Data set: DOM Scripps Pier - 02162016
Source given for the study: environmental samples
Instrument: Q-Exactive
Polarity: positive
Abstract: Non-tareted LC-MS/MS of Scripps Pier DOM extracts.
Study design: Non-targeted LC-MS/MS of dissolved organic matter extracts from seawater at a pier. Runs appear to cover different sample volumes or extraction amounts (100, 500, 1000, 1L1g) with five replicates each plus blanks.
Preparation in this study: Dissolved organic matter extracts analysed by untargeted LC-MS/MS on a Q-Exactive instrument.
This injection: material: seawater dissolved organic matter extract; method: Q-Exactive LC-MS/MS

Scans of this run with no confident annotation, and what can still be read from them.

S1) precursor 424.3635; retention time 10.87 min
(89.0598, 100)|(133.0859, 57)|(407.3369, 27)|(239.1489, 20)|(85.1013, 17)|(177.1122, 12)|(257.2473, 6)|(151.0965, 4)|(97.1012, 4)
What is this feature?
Likely Laureth-5, CCCCCCCCCCCCOCCOCCOCCOCCOCCO or a close isomer (C22H46O6, [M+NH4]+). Class: Organooxygen compounds.
Peak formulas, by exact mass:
- 407.3369 = C22H47O6+ (loss of NH3)
- 239.1489 = C10H23O6+
- 151.0965 = C6H15O4+
- 97.1012 = C7H13+
- 85.1013 = C6H13+
Candidates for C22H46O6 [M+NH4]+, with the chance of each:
- Laureth-5, CCCCCCCCCCCCOCCOCCOCCOCCOCCO 0.82
- none of these 0.18

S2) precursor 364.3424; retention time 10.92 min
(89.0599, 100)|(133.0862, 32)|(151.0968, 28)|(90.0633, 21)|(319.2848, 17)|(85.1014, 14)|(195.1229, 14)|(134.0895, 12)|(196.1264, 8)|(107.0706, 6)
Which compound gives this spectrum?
[M+NH4]+ of C20H42O4; a weak lead is 2-[2-(2-tetradecoxyethoxy)ethoxy]ethanol, CCCCCCCCCCCCCCOCCOCCOCCO or something close to it. Class: Organooxygen compounds.
Peak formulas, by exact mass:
- 319.2848 = C18H39O4+ (loss of C2H7N)
- 151.0968 = C6H15O4+
- 107.0706 = C4H11O3+
- 85.1014 = C6H13+
Candidates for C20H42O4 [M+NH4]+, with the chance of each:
- 2-[2-(2-tetradecoxyethoxy)ethoxy]ethanol, CCCCCCCCCCCCCCOCCOCCOCCO 0.52
- none of these 0.48

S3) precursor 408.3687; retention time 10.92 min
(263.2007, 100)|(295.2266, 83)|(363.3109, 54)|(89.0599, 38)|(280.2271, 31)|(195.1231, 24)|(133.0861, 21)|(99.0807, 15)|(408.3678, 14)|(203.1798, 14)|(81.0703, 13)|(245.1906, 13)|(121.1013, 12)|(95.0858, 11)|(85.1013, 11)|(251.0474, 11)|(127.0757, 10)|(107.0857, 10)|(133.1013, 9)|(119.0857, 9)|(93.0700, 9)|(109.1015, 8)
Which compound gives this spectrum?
Best ion formula, uncertain: C22H50NO5+. This scan alone may not settle the call.

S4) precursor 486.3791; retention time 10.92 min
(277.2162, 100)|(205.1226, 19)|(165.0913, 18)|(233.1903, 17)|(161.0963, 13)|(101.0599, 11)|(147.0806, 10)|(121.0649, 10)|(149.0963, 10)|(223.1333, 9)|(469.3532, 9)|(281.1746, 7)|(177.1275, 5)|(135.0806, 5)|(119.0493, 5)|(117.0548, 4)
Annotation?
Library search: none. Formula: undetermined. By mass alone: 149.0963 C10H13O+, 135.0806 C9H11O+, 121.0649 C8H9O+, 101.0599 C5H9O2+.

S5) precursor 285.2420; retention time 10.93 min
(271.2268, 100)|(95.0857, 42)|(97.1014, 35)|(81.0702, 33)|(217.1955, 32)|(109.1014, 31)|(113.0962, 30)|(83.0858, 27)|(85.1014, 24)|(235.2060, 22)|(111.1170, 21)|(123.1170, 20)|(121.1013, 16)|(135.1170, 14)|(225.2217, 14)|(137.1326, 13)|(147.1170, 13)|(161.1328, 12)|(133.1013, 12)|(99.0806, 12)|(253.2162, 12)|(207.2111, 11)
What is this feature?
C17H33O3+; most likely C17H32O3 as [M+H]+. No structure assigned.
Peak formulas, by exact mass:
- 271.2268 = C16H31O3+ (loss of CH2)
- 253.2162 = C16H29O2+ (loss of CH4O)
- 235.2060 = C16H27O+ (loss of CH6O2)
- 225.2217 = C15H29O+ (loss of C2H4O2)
- 217.1955 = C16H25+ (loss of CH8O3)
- 207.2111 = C15H27+ (loss of C2H6O3)
- 147.1170 = C11H15+
- 137.1326 = C10H17+
- 135.1170 = C10H15+
- 133.1013 = C10H13+
- 123.1170 = C9H15+
- 121.1013 = C9H13+
- 113.0962 = C7H13O+
- 111.1170 = C8H15+
- 109.1014 = C8H13+
- 99.0806 = C6H11O+
- 97.1014 = C7H13+
- 95.0857 = C7H11+
- 85.1014 = C6H13+
- 83.0858 = C6H11+
- 81.0702 = C6H9+
Candidates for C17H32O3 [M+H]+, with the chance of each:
- methyl 12-oxohexadecanoate, CCCCC(=O)CCCCCCCCCCC(=O)OC 0.10
- methyl 11-oxohexadecanoate, CCCCCC(=O)CCCCCCCCCC(=O)OC 0.03
- none of these 0.87

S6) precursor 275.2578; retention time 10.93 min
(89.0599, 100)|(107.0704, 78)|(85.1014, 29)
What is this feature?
Likely 2-(2-dodecoxyethoxy)ethanol, CCCCCCCCCCCCOCCOCCO or a close isomer (C16H34O3, [M+H]+). Class: Organooxygen compounds.
Peak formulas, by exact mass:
- 107.0704 = C4H11O3+
- 85.1014 = C6H13+
Candidates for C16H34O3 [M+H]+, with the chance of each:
- 2-(2-dodecoxyethoxy)ethanol, CCCCCCCCCCCCOCCOCCO 0.76
- none of these 0.24

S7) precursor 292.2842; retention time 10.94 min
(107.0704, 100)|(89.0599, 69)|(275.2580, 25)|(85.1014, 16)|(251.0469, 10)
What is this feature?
[M+NH4]+ of C16H34O3; a weak lead is 2-(2-dodecoxyethoxy)ethanol, CCCCCCCCCCCCOCCOCCO or something close to it. Class: Organooxygen compounds.
Peak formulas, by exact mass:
- 275.2580 = C16H35O3+ (loss of NH3)
- 107.0704 = C4H11O3+
- 85.1014 = C6H13+
Candidates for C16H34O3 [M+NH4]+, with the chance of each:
- 2-(2-dodecoxyethoxy)ethanol, CCCCCCCCCCCCOCCOCCO 0.54
- 2-[2-(10-methylundecoxy)ethoxy]ethanol, CC(C)CCCCCCCCCOCCOCCO 0.04
- 2-[2-(9-methylundecoxy)ethoxy]ethanol, CCC(C)CCCCCCCCOCCOCCO 0.03
- none of these 0.39

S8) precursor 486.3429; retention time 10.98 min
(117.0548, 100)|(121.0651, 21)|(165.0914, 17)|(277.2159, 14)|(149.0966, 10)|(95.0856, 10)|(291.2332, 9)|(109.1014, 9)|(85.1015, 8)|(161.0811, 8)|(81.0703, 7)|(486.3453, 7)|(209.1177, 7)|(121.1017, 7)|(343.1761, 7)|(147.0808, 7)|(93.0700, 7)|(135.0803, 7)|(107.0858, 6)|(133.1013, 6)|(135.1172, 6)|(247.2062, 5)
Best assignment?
[M+NH4]+ of C26H44O7; a weak lead is CCCCCCCCCc1ccc(OCCOCCOCCOCCOCC(=O)OC)cc1 or something close to it.
Peak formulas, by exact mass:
- 486.3453 = C26H48NO7+ (precursor)
- 343.1761 = C17H27O7+
- 291.2332 = C19H31O2+
- 277.2159 = C18H29O2+
- 247.2062 = C17H27O+
- 209.1177 = C12H17O3+
- 165.0914 = C10H13O2+
- 161.0811 = C7H13O4+
- 149.0966 = C10H13O+
- 147.0808 = C10H11O+
- 135.1172 = C10H15+
- 135.0803 = C9H11O+
- 133.1013 = C10H13+
- 121.1017 = C9H13+
- 121.0651 = C8H9O+
- 117.0548 = C5H9O3+
- 109.1014 = C8H13+
- 107.0858 = C8H11+
- 95.0856 = C7H11+
- 93.0700 = C7H9+
- 85.1015 = C6H13+
- 81.0703 = C6H9+
